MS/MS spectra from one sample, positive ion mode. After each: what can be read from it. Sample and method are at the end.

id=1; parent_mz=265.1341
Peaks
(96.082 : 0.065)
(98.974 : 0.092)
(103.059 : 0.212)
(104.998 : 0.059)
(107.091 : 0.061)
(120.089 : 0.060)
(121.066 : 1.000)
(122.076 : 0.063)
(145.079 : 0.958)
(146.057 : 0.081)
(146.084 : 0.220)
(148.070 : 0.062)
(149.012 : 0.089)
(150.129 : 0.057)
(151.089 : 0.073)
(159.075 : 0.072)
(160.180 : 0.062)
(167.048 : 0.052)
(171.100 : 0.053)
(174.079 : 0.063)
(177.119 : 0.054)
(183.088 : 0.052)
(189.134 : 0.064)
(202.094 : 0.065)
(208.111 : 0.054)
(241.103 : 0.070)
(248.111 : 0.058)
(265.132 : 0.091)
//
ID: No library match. Formula candidates: C14H21N2OS+ 0.28. Small ions: 150.129 C10H16N+, 96.082 C6H10N+. It comes off at 196 s.

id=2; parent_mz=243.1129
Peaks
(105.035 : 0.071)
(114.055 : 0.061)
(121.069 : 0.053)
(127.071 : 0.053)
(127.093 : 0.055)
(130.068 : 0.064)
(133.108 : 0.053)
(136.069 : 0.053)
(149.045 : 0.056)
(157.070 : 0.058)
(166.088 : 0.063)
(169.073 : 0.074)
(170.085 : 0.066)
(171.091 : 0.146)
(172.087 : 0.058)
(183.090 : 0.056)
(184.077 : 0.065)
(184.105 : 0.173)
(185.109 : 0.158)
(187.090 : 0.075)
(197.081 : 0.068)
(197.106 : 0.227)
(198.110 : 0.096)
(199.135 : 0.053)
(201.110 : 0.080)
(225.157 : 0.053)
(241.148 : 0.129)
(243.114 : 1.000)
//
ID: Peaks explained: 197.106 C13H13N2+, 185.109 C12H13N2+, 171.091 C11H11N2+, 105.035 C7H5O+. Ion formula probably C14H15N2O2+. It comes off at 66 s.

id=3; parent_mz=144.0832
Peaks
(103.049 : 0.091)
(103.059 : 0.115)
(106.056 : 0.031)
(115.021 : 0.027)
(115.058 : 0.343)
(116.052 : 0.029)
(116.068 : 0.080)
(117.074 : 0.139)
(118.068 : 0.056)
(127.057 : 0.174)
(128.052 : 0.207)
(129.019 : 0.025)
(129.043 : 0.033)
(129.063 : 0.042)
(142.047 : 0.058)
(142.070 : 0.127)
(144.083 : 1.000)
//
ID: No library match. Formula candidates: C7H14NS+ 0.92. Assuming C7H14NS+: peaks explained: 128.052 C6H10NS+, 127.057 C7H11S+, 115.058 C6H11S+. Precursor loses NH3 to 127.057, HCN to 117.074. It comes off at 91 s.

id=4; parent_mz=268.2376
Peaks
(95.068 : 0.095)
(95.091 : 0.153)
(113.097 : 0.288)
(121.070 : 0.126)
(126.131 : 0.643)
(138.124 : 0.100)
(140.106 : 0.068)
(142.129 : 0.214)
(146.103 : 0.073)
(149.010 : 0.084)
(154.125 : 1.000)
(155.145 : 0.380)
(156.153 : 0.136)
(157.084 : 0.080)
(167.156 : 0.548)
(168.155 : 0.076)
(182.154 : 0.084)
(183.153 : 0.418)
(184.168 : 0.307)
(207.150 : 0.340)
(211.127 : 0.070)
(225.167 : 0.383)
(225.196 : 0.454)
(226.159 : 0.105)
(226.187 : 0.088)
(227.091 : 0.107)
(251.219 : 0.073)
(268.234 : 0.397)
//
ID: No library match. Formula: undetermined. Small ions: 167.156 C10H19N2+. It comes off at 223 s.

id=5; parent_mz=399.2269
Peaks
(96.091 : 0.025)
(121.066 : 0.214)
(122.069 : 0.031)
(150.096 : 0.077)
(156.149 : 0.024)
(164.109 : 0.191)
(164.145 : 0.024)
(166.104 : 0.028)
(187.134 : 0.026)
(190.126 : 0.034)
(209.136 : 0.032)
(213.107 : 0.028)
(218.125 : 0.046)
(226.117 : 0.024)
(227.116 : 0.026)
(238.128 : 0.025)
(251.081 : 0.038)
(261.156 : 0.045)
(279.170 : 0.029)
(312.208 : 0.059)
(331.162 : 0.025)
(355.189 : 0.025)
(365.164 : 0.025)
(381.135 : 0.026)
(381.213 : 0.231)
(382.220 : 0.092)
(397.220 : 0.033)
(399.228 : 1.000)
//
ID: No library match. Formula: undetermined. Small ions: 164.145 C11H18N+. It comes off at 179 s.

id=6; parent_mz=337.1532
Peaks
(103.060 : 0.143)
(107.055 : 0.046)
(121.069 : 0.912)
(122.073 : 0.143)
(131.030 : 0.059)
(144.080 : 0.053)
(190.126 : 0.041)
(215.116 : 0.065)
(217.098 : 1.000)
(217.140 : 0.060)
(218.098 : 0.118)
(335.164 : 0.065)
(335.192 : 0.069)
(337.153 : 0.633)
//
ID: Fragments: 218.098 C16H12N+, 217.098 C12H13N2O2+, 215.116 C13H15N2O+, 144.080 C10H10N+. Ion formula probably C20H21N2O3+. It comes off at 194 s.

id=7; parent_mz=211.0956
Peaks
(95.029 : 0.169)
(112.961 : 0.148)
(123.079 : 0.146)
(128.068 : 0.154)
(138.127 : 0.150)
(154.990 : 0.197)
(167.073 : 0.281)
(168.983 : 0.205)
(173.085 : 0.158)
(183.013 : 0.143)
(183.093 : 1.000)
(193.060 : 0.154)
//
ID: Ion formula C11H15O4+; adduct and structure open. A better scan would help confirm this. It comes off at 205 s.

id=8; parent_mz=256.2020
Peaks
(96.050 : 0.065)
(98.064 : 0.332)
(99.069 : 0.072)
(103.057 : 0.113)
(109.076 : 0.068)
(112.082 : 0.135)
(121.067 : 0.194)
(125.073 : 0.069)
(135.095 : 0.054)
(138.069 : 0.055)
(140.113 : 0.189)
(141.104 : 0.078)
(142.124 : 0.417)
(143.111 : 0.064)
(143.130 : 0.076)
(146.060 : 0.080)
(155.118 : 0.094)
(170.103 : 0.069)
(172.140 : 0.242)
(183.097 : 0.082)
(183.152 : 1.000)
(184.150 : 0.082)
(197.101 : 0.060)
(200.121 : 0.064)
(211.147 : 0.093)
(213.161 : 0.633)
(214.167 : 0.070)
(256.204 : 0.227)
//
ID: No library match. Formula: undetermined. Small ions: 141.104 C7H13N2O+, 109.076 C6H9N2+. It comes off at 162 s.

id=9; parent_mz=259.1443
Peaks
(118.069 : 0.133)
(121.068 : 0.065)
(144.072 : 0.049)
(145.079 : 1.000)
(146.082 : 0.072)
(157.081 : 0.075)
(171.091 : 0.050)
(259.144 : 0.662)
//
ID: Ion formula probably C15H19N2O2+. A better scan would help confirm this. Some main peaks are unassigned, so the spectrum may be mixed. It comes off at 210 s.

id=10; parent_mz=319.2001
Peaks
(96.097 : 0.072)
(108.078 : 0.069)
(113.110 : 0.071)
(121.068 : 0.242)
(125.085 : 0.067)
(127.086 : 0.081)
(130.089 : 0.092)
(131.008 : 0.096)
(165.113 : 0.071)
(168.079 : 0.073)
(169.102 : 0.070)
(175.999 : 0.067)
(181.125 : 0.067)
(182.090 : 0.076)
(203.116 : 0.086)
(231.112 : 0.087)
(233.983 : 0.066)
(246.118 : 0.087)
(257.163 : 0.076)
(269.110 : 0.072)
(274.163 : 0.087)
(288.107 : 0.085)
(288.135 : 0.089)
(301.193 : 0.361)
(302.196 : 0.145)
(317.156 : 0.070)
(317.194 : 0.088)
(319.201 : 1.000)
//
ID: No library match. Formula: undetermined. Precursor loses H2O to 301.193. Small ions: 169.102 C13H13+. It comes off at 163 s.

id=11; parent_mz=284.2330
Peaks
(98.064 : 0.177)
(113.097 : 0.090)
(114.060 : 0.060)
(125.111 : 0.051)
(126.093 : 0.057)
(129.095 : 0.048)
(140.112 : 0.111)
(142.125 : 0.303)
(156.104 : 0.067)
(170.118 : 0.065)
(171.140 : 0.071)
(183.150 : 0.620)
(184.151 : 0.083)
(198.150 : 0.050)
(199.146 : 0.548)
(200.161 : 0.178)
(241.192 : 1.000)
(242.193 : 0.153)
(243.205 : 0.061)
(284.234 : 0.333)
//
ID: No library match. Formula candidates: C15H30N3O2+ 0.14. Small ions: 126.093 C7H12NO+, 113.097 C7H13O+. It comes off at 208 s.

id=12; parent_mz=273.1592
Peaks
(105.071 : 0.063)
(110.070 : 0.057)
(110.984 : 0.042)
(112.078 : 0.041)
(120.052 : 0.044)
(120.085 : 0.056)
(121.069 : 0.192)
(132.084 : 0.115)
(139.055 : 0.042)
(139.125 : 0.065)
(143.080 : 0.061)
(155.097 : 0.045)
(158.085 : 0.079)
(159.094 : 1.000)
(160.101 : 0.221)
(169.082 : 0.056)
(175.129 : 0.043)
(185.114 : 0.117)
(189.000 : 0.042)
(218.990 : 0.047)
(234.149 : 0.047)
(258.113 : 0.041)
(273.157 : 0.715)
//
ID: Peaks explained: 234.149 C14H20NO2+, 139.125 C8H15N2+, 139.055 C11H7+, 105.071 C8H9+. Ion formula probably C16H21N2O2+. Some main peaks are unassigned, so the spectrum may be mixed. It comes off at 214 s.

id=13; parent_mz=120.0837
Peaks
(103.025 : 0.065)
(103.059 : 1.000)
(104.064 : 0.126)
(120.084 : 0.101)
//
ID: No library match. Formula candidates: C5H14NS+ 0.78. Top candidate: [M+H]+ of C5H13NS. Precursor loses NH3 to 103.059. It comes off at 26 s.

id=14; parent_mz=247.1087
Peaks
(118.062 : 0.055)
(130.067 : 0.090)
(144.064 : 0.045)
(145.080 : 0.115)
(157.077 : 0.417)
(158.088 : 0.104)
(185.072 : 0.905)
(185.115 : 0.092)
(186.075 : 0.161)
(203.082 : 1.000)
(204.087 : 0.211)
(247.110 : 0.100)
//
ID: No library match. Formula candidates: C11H20O4P+ 0.12; C13H15N2O3+ 0.10. It comes off at 108 s.

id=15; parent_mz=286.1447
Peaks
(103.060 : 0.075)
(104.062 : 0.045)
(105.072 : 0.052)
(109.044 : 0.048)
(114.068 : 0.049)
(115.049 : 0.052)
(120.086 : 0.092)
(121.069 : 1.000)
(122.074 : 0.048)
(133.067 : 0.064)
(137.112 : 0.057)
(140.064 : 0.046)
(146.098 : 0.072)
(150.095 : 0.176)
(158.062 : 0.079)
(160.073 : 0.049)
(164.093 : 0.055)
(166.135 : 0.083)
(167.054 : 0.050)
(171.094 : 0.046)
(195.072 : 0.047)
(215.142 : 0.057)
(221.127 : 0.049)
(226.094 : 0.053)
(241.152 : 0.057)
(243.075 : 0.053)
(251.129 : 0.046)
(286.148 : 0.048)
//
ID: Ion formula probably C17H20NO3+. A better scan would help confirm this. Some main peaks are unassigned, so the spectrum may be mixed. It comes off at 170 s.

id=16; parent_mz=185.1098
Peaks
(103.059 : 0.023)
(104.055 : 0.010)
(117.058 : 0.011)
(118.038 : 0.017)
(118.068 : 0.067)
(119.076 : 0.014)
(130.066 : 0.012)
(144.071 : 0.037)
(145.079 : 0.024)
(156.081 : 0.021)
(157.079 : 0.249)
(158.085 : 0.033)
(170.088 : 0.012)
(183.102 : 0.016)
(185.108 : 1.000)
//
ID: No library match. Formula candidates: C9H17N2S+ 0.76. Top candidate: [M+H]+ of C9H16N2S. Assuming C9H17N2S+: main product ions: 157.079 C7H13N2S+, 145.079 C6H13N2S+, 118.068 C5H12NS+. Precursor loses C2H4 to 157.079. It comes off at 133 s.

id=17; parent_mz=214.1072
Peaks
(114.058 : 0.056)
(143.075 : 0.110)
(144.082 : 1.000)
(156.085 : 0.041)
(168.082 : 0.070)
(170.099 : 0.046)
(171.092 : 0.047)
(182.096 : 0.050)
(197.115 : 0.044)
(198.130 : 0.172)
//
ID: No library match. Formula candidates: C10H16NO4+ 0.21. It comes off at 99 s.

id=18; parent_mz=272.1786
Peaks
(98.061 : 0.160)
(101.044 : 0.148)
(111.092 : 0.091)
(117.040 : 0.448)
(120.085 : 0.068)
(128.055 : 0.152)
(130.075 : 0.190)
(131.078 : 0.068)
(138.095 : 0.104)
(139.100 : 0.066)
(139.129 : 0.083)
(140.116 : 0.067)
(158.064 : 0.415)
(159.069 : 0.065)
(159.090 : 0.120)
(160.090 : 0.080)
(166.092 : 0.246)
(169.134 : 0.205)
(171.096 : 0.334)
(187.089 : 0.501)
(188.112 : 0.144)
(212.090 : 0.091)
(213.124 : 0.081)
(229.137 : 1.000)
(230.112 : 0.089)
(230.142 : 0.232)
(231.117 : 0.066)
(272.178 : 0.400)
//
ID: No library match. Formula: undetermined. Small ions: 98.061 C5H8NO+. It comes off at 178 s.

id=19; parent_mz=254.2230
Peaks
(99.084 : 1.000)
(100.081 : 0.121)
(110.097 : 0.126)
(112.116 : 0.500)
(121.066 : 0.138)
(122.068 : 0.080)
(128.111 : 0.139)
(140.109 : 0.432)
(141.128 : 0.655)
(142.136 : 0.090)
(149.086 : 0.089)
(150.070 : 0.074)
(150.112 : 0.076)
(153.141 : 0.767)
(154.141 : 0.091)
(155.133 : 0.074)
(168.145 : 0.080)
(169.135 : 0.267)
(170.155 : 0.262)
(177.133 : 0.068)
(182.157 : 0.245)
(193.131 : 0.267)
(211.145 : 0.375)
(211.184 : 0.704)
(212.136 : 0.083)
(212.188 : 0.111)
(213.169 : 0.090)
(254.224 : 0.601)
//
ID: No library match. Formula: undetermined. Small ions: 110.097 C7H12N+. It comes off at 192 s.

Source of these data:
Source given for the study: animalia
Acquired on: maXis
Preparation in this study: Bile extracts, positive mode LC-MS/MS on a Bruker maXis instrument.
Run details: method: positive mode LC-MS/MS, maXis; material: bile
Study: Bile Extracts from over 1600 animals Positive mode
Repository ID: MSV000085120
